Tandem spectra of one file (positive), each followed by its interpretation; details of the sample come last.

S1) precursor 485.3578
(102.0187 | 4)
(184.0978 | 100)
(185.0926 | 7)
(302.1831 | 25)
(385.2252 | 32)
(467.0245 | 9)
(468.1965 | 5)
Tentative composition C26H49N2O6+. A better scan would help confirm this. Retention time: 211 s.

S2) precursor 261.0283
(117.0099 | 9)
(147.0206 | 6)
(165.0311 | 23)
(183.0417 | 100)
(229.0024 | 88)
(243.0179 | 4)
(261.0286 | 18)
Likely metal adduct ion. Estimated probability 0.72. Retention time: 141 s.

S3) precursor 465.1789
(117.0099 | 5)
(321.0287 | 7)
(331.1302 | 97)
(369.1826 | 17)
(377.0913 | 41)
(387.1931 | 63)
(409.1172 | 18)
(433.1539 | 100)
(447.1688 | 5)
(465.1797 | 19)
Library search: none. Candidate ion formulas, none certain: C20H35O8P2+ 0.65. If right, neutral C20H34O8P2, [M+H]+. If C20H35O8P2+: assigned ions: 447.1688 C20H33O7P2+, 433.1539 C19H31O7P2+, 409.1172 C16H27O8P2+, 377.0913 C15H23O7P2+, 369.1826 C19H30O5P+, 321.0287 C11H15O7P2+. Losses from the precursor: CH4O to 433.1539, C4H8 to 409.1172. Retention time: 269 s.

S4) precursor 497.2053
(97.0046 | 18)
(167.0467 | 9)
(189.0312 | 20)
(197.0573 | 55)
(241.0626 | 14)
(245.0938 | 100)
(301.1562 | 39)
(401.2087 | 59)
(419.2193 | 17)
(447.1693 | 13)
Tentative composition C21H39O9P2+. Estimated probability 0.51. Retention time: 246 s.
Assigned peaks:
447.1693 C20H33O7P2+
401.2087 C20H34O6P+
301.1562 C15H26O4P+
245.0938 C11H18O4P+
241.0626 C11H14O4P+
197.0573 C6H14O5P+
189.0312 C7H10O4P+
167.0467 C5H12O4P+
97.0046 CH6O3P+

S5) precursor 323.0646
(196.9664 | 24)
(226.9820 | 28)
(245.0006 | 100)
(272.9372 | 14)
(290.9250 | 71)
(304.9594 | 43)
Likely inorganic or metal-containing ion. Estimated probability 0.65. Retention time: 150 s.

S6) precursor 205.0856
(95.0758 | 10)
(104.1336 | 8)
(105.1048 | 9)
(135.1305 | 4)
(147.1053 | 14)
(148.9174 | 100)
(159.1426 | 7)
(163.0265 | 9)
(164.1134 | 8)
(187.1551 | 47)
Ion formula C12H13O3+; adduct and structure open. A better scan would help confirm this. Some main peaks are unassigned, so the spectrum may be mixed. Retention time: 224 s.

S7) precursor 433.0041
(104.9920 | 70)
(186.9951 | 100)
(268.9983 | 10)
Reads as salt cluster ion (C10H15O10Na6+). Estimated probability 0.87. Retention time: 157 s.

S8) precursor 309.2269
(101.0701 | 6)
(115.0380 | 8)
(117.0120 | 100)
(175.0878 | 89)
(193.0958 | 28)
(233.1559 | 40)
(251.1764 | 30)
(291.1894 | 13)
Ion formula C15H33O6+; adduct and structure open. A better scan would help confirm this. Some main peaks are unassigned, so the spectrum may be mixed. Retention time: 180 s.

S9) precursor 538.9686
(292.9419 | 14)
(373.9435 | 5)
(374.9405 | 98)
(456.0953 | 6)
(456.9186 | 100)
Likely inorganic or metal-containing ion. Estimated probability 0.80. Retention time: 163 s.

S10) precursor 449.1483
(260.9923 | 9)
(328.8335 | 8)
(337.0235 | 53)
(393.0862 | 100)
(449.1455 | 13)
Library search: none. Candidate ion formulas, none certain: C20H25N4O6S+ 0.09. Losses from the precursor: C4H8 to 393.0862. Retention time: 183 s.

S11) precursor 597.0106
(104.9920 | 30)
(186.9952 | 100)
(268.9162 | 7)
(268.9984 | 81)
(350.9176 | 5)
Reads as salt cluster ion (C14H21O14Na8+). Estimated probability 0.94. Retention time: 158 s.

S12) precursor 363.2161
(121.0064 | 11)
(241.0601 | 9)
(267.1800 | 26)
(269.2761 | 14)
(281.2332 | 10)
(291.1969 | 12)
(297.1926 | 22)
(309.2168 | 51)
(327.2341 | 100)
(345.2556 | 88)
Ion formula C21H31O5+; adduct and structure open. A better scan would help confirm this. Some main peaks are unassigned, so the spectrum may be mixed. Retention time: 182 s.

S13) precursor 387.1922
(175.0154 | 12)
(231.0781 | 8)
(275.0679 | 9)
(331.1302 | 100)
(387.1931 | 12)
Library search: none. Candidate ion formulas, none certain: C19H32O6P+ 0.55; C24H28NaO3+ 0.08. If right, neutral C19H31O6P, [M+H]+. If C19H32O6P+: fragment formulas: 331.1302 C15H24O6P+, 275.0679 C11H16O6P+, 231.0781 C10H16O4P+, 175.0154 C6H8O4P+. Losses from the precursor: C4H8 to 331.1302. Retention time: 270 s.

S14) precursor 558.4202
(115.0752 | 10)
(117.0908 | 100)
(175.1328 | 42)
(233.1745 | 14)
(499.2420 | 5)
Tentatively PPG (9), CC(O)COC(C)COC(C)COC(C)COC(C)COC(C)COC(C)COC(C)COC(C)CO (C27H56O10, [M+NH4]+). Estimated probability 0.66. Retention time: 219 s.
Assigned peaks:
233.1745 C12H25O4+
175.1328 C9H19O3+
117.0908 C6H13O2+
115.0752 C6H11O2+
Possible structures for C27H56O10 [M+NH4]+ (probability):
PPG (9), CC(O)COC(C)COC(C)COC(C)COC(C)COC(C)COC(C)COC(C)COC(C)CO, p=66%
none of these, p=34%

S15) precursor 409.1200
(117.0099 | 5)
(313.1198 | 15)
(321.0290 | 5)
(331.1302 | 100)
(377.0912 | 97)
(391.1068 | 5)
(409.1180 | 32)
Likely metal adduct ion. Estimated probability 0.80. Retention time: 253 s.

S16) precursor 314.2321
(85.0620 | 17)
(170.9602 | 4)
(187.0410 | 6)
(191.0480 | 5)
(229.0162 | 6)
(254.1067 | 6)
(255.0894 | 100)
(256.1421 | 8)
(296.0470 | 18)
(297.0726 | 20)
Ion formula C17H32NO4+; adduct and structure open. A better scan would help confirm this. Some main peaks are unassigned, so the spectrum may be mixed. Retention time: 197 s.

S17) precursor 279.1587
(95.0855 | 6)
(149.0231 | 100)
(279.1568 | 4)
[M+H]+ of C16H22O4; a weak lead is Dibutyl phthalate, CCCCOC(=O)c1ccccc1C(=O)OCCCC or something close to it. Estimated probability 0.51. Retention time: 237 s.
Assigned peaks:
279.1568 C16H23O4+ precursor
149.0231 C8H5O3+
95.0855 C7H11+
Possible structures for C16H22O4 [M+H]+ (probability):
Dibutyl phthalate, CCCCOC(=O)c1ccccc1C(=O)OCCCC, p=51%
Diisobutyl phthalate, CC(C)COC(=O)c1ccccc1C(=O)OCC(C)C, p=7%
MEHP, CCCCC(CC)COC(=O)c1ccccc1C(=O)O, p=5%
none of these, p=37%

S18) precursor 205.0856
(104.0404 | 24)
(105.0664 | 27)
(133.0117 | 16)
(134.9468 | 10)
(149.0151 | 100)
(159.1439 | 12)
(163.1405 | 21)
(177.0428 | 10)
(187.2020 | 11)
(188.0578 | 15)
Tentative composition C12H13O3+. A better scan would help confirm this. Some main peaks are unassigned, so the spectrum may be mixed. Retention time: 203 s.

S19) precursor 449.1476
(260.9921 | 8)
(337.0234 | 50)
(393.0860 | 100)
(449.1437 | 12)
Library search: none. Candidate ion formulas, none certain: C20H25N4O6S+ 0.58. If right, neutral C20H24N4O6S, [M+H]+. If C20H25N4O6S+: fragment formulas: 393.0860 C16H17N4O6S+, 337.0234 C12H9N4O6S+, 260.9921 C6H5N4O6S+. Losses from the precursor: C4H8 to 393.0860. Retention time: 148 s.

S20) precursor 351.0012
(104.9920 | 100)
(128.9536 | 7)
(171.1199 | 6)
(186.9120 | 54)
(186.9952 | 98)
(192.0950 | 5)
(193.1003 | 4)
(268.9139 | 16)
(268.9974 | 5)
Reads as salt cluster ion (C8H12O8Na5+). Estimated probability 0.97. Retention time: 170 s.

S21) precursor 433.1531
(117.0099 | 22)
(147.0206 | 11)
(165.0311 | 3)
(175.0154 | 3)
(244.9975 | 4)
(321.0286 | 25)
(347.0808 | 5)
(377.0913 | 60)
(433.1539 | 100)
Tentative composition C19H31O7P2+. Estimated probability 0.54. Retention time: 262 s.
Assigned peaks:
433.1539 C19H31O7P2+ precursor
377.0913 C15H23O7P2+
347.0808 C14H21O6P2+
321.0286 C11H15O7P2+
244.9975 C5H11O7P2+
175.0154 C6H8O4P+
165.0311 C5H10O4P+
147.0206 C5H8O3P+
Possible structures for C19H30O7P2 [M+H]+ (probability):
CC(C)(C)c1ccc(OP2(=O)OCC3(COP(=O)(O)C3)CO2)c(C(C)(C)C)c1 (in silico), p=16%
none of these, p=84%

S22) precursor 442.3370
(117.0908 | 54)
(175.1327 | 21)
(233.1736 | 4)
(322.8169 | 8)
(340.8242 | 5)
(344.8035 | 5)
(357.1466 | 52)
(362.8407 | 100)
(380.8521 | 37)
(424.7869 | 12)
Tentative composition C21H48NO8+. Some main peaks are unassigned, so the spectrum may be mixed. Retention time: 195 s.

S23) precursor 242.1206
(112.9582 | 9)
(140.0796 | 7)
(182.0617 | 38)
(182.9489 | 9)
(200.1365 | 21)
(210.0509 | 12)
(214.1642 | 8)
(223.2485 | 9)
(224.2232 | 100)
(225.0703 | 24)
Tentative composition C12H20NO2S+. A better scan would help confirm this. Some main peaks are unassigned, so the spectrum may be mixed. Retention time: 192 s.

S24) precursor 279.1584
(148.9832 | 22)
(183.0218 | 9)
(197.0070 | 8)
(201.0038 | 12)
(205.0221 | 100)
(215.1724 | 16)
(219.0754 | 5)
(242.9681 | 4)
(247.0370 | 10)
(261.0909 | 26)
Ion formula C16H23O4+; adduct and structure open. A better scan would help confirm this. Some main peaks are unassigned, so the spectrum may be mixed. Retention time: 149 s.

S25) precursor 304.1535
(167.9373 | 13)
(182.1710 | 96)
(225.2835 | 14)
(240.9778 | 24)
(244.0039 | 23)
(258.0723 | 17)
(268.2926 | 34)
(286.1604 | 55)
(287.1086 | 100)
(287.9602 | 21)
Ion formula C17H22NO4+; adduct and structure open. A better scan would help confirm this. Some main peaks are unassigned, so the spectrum may be mixed. Retention time: 209 s.

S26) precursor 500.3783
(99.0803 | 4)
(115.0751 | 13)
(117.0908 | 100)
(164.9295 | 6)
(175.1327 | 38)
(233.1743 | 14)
[M+NH4]+ of C24H50O9, probably PPG (8), CC(O)COC(C)COC(C)COC(C)COC(C)COC(C)COC(C)COC(C)CO. Estimated probability 0.76. Retention time: 205 s.
Assigned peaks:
233.1743 C12H25O4+
175.1327 C9H19O3+
117.0908 C6H13O2+
115.0751 C6H11O2+
99.0803 C6H11O+
Possible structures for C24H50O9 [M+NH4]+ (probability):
PPG (8), CC(O)COC(C)COC(C)COC(C)COC(C)COC(C)COC(C)COC(C)CO, p=76%
OCCCOCCCOCCCOCCCOCCCOCCCOCCCOCCCO, p=5%
CC(O)COC(C)COC(C)COC(C)COCC(C)OCC(C)OCC(C)OCC(C)O, p=4%
none of these, p=15%

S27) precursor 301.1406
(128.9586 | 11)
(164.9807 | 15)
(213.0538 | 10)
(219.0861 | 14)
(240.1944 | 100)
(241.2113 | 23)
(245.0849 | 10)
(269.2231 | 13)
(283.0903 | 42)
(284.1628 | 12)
Ion formula C16H22NaO4+; adduct and structure open. This ion alone may not settle the call. Retention time: 172 s.

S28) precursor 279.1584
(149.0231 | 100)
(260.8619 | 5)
Likely formula C16H22O4 ([M+H]+, ion C16H23O4+). A better scan would help confirm this. Estimated probability 0.93. Retention time: 204 s.
Assigned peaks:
149.0231 C8H5O3+
Possible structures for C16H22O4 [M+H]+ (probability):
Dibutyl phthalate, CCCCOC(=O)c1ccccc1C(=O)OCCCC, p=30%
Octyl hydrogen phthalate, CCCCCCCCOC(=O)c1ccccc1C(=O)O, p=5%
Diisobutyl phthalate, CC(C)COC(=O)c1ccccc1C(=O)OCC(C)C, p=5%
MEHP, CCCCC(CC)COC(=O)c1ccccc1C(=O)O, p=5%
none of these, p=55%

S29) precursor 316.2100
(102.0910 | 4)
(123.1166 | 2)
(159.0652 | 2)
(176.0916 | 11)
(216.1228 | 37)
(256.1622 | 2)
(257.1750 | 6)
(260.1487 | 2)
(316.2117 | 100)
Likely formula C16H29NO5 ([M+H]+, ion C16H30NO5+). Estimated probability 0.77. Retention time: 188 s.
Assigned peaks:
316.2117 C16H30NO5+ precursor
260.1487 C12H22NO5+
257.1750 C14H25O4+
216.1228 C10H18NO4+
176.0916 C7H14NO4+
159.0652 C7H11O4+
123.1166 C9H15+
102.0910 C5H12NO+
Possible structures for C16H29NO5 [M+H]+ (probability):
COC(=O)CCC(=O)OCCN1C(C)(C)CC(O)CC1(C)C, p=37%
C=C(CC(=O)OC)OOCCN1C(C)(C)CC(O)CC1(C)C, p=17%
none of these, p=46%

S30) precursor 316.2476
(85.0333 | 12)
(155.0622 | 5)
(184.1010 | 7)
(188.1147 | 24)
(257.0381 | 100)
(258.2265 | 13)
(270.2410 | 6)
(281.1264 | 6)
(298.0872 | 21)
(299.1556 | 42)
Tentative composition C17H34NO4+. Some main peaks are unassigned, so the spectrum may be mixed. Retention time: 215 s.

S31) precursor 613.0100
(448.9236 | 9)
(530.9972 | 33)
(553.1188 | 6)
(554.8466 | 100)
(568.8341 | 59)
Likely inorganic or metal-containing ion. Estimated probability 0.65. Retention time: 163 s.

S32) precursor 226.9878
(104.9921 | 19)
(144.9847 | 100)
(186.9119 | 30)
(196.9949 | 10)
Reads as salt cluster ion (C4H7O5Na4+). Estimated probability 0.97. Retention time: 160 s.

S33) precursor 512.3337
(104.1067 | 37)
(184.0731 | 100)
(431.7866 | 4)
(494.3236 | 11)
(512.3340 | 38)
Tentatively the lipid LPC 16:0;O (C24H50NO8P, [M+H]+). Estimated probability 0.99. Retention time: 218 s.
Assigned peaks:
512.3340 C24H51NO8P+ precursor
494.3236 C24H49NO7P+
184.0731 C5H15NO4P+
104.1067 C5H14NO+

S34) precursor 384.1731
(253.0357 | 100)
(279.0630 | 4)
Tentative composition C21H26N3O2S+. A better scan would help confirm this. Some main peaks are unassigned, so the spectrum may be mixed. Retention time: 227 s.

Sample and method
Mass spectrometer: LTQ Velos ETD
Run details: method: LC-MS/MS lipidomics positive mode; run type: pooled QC
Project: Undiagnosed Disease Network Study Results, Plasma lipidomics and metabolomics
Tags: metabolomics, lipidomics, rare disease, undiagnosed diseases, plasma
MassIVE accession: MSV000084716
